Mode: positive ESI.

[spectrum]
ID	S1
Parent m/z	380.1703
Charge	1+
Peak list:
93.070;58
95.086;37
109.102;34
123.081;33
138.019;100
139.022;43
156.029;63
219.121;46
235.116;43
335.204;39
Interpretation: Likely formula C19H25NO7 ([M+H]+, ion C19H26NO7+). Eluted at 10.8 min.
Peaks: 93.070 = C7H9+; 95.086 = C7H11+; 109.102 = C8H13+; 123.081 = C8H11O+; 138.019 = C6H4NO3+; 156.029 = C6H6NO4+

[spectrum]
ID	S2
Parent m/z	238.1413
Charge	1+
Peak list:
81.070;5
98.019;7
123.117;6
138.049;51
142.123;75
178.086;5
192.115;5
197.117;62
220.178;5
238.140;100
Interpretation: By mass alone: 142.123 C8H16NO+, 123.117 C9H15+, 81.070 C6H9+. Formula: undetermined. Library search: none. Eluted at 10.0 min.

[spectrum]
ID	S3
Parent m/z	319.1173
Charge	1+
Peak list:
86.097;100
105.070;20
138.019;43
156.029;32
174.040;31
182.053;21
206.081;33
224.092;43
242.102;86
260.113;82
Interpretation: By mass alone: 105.070 C8H9+, 86.097 C5H12N+. Commonly read as 86.097 (leucine or isoleucine immonium), though other structures fit. Formula: undetermined. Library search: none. Eluted at 10.1 min.

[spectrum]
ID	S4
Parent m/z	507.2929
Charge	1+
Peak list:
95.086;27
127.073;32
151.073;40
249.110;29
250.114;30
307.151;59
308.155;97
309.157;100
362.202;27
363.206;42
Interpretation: Formula: undetermined. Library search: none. Eluted at 10.4 min.

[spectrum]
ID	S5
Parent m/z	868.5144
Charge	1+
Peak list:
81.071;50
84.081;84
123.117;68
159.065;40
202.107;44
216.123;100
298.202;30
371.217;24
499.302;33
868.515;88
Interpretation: By mass alone: 159.065 C7H11O4+, 123.117 C9H15+, 84.081 C5H10N+, 81.071 C6H9+. Commonly read as 84.081 (lysine or pipecolate immonium), though other structures fit. Formula: undetermined. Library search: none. Eluted at 8.9 min.

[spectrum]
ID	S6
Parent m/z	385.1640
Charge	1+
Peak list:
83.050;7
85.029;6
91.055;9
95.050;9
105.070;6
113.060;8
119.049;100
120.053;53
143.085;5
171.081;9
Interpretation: Likely formula C22H24O6 ([M+H]+, ion C22H25O6+). This scan alone may not settle the call. Eluted at 10.4 min.
Peaks: 83.050 = C5H7O+; 85.029 = C4H5O2+; 91.055 = C7H7+; 95.050 = C6H7O+; 105.070 = C8H9+; 113.060 = C6H9O2+; 119.049 = C8H7O+; 143.085 = C11H11+; 171.081 = C12H11O+

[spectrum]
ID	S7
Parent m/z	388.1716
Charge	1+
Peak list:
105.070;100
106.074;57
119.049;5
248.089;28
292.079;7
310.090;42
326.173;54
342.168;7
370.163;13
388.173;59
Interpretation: Ion formula probably C19H27NNaO6+. Possibly formed in the source. Eluted at 10.5 min.
Peaks: 105.070 = C8H9+; 119.049 = C8H7O+; 248.089 = C11H15NNaO4+; 326.173 = C18H25NNaO3+ (CH2O3 lost); 342.168 = C18H25NNaO4+ (CH2O2 lost); 370.163 = C19H25NNaO5+ (H2O lost); 388.173 = C19H27NNaO6+ precursor

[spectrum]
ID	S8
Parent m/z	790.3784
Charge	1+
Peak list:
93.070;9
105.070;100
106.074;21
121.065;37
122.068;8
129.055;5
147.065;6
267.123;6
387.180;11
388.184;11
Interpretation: Likely formula C22H26O6 ([2M+NH4]+, ion C44H56NO12+). This ion alone may not settle the call. Eluted at 10.7 min.
Peaks: 93.070 = C7H9+; 105.070 = C8H9+; 121.065 = C8H9O+; 129.055 = C6H9O3+; 147.065 = C6H11O4+; 267.123 = C14H19O5+; 387.180 = C22H27O6+

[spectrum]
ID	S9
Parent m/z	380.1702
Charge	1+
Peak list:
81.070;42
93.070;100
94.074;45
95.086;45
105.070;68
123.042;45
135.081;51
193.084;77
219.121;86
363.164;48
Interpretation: Ion formula probably C19H26NO7+. Eluted at 10.1 min.
Peaks: 81.070 = C6H9+; 93.070 = C7H9+; 95.086 = C7H11+; 105.070 = C8H9+; 135.081 = C9H11O+

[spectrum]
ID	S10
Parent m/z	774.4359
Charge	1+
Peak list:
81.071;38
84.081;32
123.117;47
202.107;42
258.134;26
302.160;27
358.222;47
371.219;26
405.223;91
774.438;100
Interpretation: By mass alone: 123.117 C9H15+, 84.081 C5H10N+, 81.071 C6H9+. Commonly read as 84.081 (lysine or pipecolate immonium), though other structures fit. Formula: undetermined. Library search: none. Eluted at 9.5 min.

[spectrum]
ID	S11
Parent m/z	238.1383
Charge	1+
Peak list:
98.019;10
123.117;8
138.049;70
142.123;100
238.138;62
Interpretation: By mass alone: 123.117 C9H15+. Formula: undetermined. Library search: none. Eluted at 10.0 min.

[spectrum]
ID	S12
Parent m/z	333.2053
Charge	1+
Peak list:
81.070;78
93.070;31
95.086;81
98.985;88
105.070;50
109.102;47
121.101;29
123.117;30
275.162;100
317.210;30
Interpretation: Ion formula probably C20H29O4+. Eluted at 10.6 min.
Peaks: 81.070 = C6H9+; 93.070 = C7H9+; 95.086 = C7H11+; 105.070 = C8H9+; 109.102 = C8H13+; 121.101 = C9H13+; 123.117 = C9H15+

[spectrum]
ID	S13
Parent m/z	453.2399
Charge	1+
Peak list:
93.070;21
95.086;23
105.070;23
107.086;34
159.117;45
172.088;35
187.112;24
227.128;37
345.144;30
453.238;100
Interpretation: Ion formula probably C26H33N2O5+. This scan alone may not settle the call. Eluted at 10.5 min.
Peaks: 93.070 = C7H9+; 95.086 = C7H11+; 105.070 = C8H9+; 107.086 = C8H11+; 159.117 = C12H15+; 172.088 = C12H12O+•; 187.112 = C13H15O+; 227.128 = C12H19O4+; 453.238 = C26H33N2O5+ precursor

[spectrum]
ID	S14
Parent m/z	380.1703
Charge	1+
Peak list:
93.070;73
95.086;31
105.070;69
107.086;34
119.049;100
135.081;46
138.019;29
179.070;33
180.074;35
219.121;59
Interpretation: Ion formula probably C19H26NO7+. Eluted at 10.4 min.
Peaks: 93.070 = C7H9+; 95.086 = C7H11+; 105.070 = C8H9+; 107.086 = C8H11+; 119.049 = C8H7O+; 135.081 = C9H11O+; 138.019 = C6H4NO3+; 179.070 = C10H11O3+

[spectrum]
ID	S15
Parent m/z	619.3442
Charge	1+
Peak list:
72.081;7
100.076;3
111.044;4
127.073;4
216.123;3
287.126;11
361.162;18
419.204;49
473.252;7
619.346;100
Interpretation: Likely formula C32H52O10 ([M+Na]+, ion C32H52NaO10+). This scan alone may not settle the call. Eluted at 10.3 min.
Peaks: 111.044 = C6H7O2+; 127.073 = C5H12NaO2+; 287.126 = C15H20NaO4+; 419.204 = C21H32NaO7+; 473.252 = C25H38NaO7+; 619.346 = C32H52NaO10+ precursor

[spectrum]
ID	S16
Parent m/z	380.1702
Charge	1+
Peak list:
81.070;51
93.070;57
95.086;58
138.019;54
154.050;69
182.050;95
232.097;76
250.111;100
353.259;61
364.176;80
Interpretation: Composition C19H26NO7+; not identified further. Eluted at 10.0 min.
Peaks: 81.070 = C6H9+; 93.070 = C7H9+; 95.086 = C7H11+; 138.019 = C6H4NO3+; 154.050 = C7H8NO3+; 232.097 = C13H14NO3+

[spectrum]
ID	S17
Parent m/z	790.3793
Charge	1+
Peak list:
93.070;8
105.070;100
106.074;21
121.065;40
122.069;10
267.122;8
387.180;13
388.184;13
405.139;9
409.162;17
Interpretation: Ion formula probably C44H56NO12+. This ion alone may not settle the call. Eluted at 10.7 min.
Peaks: 93.070 = C7H9+; 105.070 = C8H9+; 121.065 = C8H9O+; 387.180 = C22H27O6+; 388.184 = C29H24O+•; 405.139 = C17H25O11+

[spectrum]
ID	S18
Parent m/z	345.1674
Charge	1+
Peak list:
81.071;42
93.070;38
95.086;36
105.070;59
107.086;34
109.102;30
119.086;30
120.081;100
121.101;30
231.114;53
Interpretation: By mass alone: 121.101 C9H13+, 120.081 C8H10N+, 119.086 C9H11+, 109.102 C8H13+, 107.086 C8H11+, 105.070 C8H9+, 95.086 C7H11+, 93.070 C7H9+, 81.071 C6H9+. Commonly read as 120.081 (phenylalanine immonium), though other structures fit. Formula: undetermined. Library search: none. Eluted at 10.4 min.

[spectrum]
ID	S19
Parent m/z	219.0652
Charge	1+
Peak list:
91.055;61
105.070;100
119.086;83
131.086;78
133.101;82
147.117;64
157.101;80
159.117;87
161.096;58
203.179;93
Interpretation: Ion formula probably C12H11O4+. Eluted at 9.2 min.

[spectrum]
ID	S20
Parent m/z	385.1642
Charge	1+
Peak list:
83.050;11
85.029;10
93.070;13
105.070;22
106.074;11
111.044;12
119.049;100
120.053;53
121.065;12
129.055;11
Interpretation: Likely formula C22H24O6 ([M+H]+, ion C22H25O6+). This scan alone may not settle the call. Eluted at 10.3 min.
Peaks: 83.050 = C5H7O+; 85.029 = C4H5O2+; 93.070 = C7H9+; 105.070 = C8H9+; 111.044 = C6H7O2+; 119.049 = C8H7O+; 121.065 = C8H9O+; 129.055 = C6H9O3+

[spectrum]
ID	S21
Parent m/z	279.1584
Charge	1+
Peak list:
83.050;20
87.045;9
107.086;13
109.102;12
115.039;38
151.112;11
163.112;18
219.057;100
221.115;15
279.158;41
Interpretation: Ion formula probably C16H23O4+. This scan alone may not settle the call. Eluted at 9.6 min.

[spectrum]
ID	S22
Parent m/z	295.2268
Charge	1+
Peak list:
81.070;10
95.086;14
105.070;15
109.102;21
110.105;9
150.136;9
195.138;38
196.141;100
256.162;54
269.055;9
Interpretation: Likely formula C18H30O3 ([M+H]+, ion C18H31O3+). Much of the strong signal is not assigned to this ion. Eluted at 10.6 min.

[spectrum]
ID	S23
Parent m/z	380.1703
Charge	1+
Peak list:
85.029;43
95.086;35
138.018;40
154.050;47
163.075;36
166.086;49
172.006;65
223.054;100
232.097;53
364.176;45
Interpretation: Ion formula probably C19H26NO7+. Eluted at 9.6 min.
Peaks: 85.029 = C4H5O2+; 95.086 = C7H11+; 138.018 = C6H4NO3+; 154.050 = C7H8NO3+; 163.075 = C10H11O2+; 166.086 = C9H12NO2+; 232.097 = C13H14NO3+

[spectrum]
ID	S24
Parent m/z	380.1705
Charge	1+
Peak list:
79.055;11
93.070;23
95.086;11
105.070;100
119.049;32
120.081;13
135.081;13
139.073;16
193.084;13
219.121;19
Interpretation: Ion formula probably C19H26NO7+. Eluted at 10.3 min.
Peaks: 79.055 = C6H7+; 93.070 = C7H9+; 95.086 = C7H11+; 105.070 = C8H9+; 119.049 = C8H7O+; 120.081 = C8H10N+; 135.081 = C9H11O+

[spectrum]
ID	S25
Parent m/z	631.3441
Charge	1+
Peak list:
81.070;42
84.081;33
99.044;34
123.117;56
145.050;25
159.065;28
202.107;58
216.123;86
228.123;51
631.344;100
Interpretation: By mass alone: 159.065 C7H11O4+, 145.050 C6H9O4+, 123.117 C9H15+, 99.044 C5H7O2+, 84.081 C5H10N+, 81.070 C6H9+. Commonly read as 84.081 (lysine or pipecolate immonium), though other structures fit. Formula: undetermined. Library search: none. Eluted at 8.8 min.

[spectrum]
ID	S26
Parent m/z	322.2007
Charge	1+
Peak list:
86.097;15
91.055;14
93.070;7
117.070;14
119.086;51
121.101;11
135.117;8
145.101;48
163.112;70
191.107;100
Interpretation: [M+H]+ of C18H27NO4; probably CFA-L-isoleucine, CCC1C=C(C(=O)NC(C(=O)O)C(C)CC)C2CCC(=O)C2C1 or a near isomer. Likely class: Carboxylic acids and derivatives. Eluted at 10.7 min.
Peaks: 86.097 = C5H12N+; 91.055 = C7H7+; 93.070 = C7H9+; 117.070 = C9H9+; 119.086 = C9H11+; 121.101 = C9H13+; 135.117 = C10H15+; 145.101 = C11H13+; 163.112 = C11H15O+; 191.107 = C12H15O2+
Candidates for C18H27NO4 [M+H]+, with the chance of each: CFA-L-isoleucine, CCC1C=C(C(=O)NC(C(=O)O)C(C)CC)C2CCC(=O)C2C1 (0.44); none of these (0.56)

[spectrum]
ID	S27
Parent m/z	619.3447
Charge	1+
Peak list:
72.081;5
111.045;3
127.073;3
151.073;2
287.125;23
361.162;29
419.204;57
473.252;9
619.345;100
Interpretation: Likely formula C32H52O10 ([M+Na]+, ion C32H52NaO10+). Eluted at 10.2 min.
Peaks: 111.045 = C6H7O2+; 127.073 = C5H12NaO2+; 151.073 = C7H12NaO2+; 361.162 = C18H26NaO6+; 419.204 = C21H32NaO7+; 473.252 = C25H38NaO7+; 619.345 = C32H52NaO10+ precursor

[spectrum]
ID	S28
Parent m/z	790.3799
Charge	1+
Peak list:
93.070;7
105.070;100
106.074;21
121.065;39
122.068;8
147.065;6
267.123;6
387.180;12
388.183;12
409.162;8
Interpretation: Likely formula C22H26O6 ([2M+NH4]+, ion C44H56NO12+). This ion alone may not settle the call. Eluted at 10.7 min.
Peaks: 93.070 = C7H9+; 105.070 = C8H9+; 121.065 = C8H9O+; 147.065 = C6H11O4+; 267.123 = C14H19O5+

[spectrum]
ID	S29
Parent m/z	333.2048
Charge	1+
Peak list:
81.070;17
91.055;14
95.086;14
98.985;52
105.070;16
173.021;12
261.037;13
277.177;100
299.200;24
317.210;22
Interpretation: Ion formula probably C20H29O4+. Eluted at 10.8 min.

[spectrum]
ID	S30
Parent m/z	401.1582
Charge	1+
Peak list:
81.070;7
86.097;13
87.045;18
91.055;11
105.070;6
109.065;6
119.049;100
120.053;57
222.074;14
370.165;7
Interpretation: By mass alone: 109.065 C7H9O+, 105.070 C8H9+, 91.055 C7H7+, 87.045 C4H7O2+, 86.097 C5H12N+, 81.070 C6H9+. Formula: undetermined. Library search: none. Eluted at 9.9 min.

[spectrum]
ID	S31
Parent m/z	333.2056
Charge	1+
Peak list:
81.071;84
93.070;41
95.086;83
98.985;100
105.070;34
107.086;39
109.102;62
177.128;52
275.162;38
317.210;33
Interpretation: By mass alone: 109.102 C8H13+, 107.086 C8H11+, 105.070 C8H9+, 95.086 C7H11+, 93.070 C7H9+, 81.071 C6H9+. Formula: undetermined. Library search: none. Eluted at 10.6 min.

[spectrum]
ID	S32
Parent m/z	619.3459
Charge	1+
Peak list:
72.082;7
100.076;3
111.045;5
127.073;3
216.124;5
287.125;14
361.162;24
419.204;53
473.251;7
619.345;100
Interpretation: Likely formula C32H52O10 ([M+Na]+, ion C32H52NaO10+). Eluted at 10.3 min.
Peaks: 111.045 = C6H7O2+; 127.073 = C5H12NaO2+; 287.125 = C15H20NaO4+; 361.162 = C18H26NaO6+; 419.204 = C21H32NaO7+; 473.251 = C25H38NaO7+; 619.345 = C32H52NaO10+ precursor

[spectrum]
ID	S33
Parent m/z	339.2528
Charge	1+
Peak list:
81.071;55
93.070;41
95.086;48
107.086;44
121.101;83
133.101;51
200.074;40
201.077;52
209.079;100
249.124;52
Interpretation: Likely formula C20H34O4 ([M+H]+, ion C20H35O4+). Eluted at 9.9 min.
Peaks: 81.071 = C6H9+; 93.070 = C7H9+; 95.086 = C7H11+; 107.086 = C8H11+; 121.101 = C9H13+; 133.101 = C10H13+

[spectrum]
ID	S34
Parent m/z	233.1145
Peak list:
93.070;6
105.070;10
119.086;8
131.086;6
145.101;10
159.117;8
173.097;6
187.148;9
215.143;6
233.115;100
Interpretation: Likely formula C12H18O3 ([M+Na]+, ion C12H18NaO3+). Eluted at 9.7 min.
Peaks: 93.070 = C7H9+; 105.070 = C8H9+; 119.086 = C9H11+; 131.086 = C10H11+; 145.101 = C11H13+ (CH5NaO3 lost); 159.117 = C12H15+ (H3NaO3 lost); 173.097 = C12H13O+ (H5NaO2 lost); 233.115 = C12H18NaO3+ precursor

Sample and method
Species named by the depositors: Streptomyces
Instrument: Q Exactive
Run details: extract: methanol
Data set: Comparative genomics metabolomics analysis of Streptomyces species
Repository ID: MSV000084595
